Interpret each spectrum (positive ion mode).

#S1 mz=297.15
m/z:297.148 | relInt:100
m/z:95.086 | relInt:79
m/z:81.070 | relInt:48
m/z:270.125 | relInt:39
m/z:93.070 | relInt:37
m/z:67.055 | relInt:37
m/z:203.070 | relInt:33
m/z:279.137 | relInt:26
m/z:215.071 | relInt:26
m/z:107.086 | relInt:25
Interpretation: Small ions: 107.086 C8H11+, 95.086 C7H11+, 93.070 C7H9+, 81.070 C6H9+, 67.055 C5H7+. Formula: undetermined. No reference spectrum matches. Elutes at 296 s.

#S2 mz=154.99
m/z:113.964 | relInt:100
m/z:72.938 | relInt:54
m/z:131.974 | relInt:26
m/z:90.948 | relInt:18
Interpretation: Reads as inorganic or metal-containing ion. (p = 0.80). Elutes at 296 s.

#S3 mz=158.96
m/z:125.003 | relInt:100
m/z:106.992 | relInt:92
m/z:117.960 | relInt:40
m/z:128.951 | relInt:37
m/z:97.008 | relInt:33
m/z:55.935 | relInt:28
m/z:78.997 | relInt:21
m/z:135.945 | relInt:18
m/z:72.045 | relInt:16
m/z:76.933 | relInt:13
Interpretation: Probably not a sample metabolite as such: calcium adduct ion, CaC4H2NO2Na+. (p = 0.69). Elutes at 296 s.

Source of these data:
Organism or sample type: Euphorbiaceae
Instrument: Q-Exactive Plus
Preparation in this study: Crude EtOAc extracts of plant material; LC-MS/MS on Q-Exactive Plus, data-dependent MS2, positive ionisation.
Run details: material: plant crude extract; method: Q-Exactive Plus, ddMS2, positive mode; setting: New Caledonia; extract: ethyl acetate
Title: New Caledonian Euphorbiaceae part2
MassIVE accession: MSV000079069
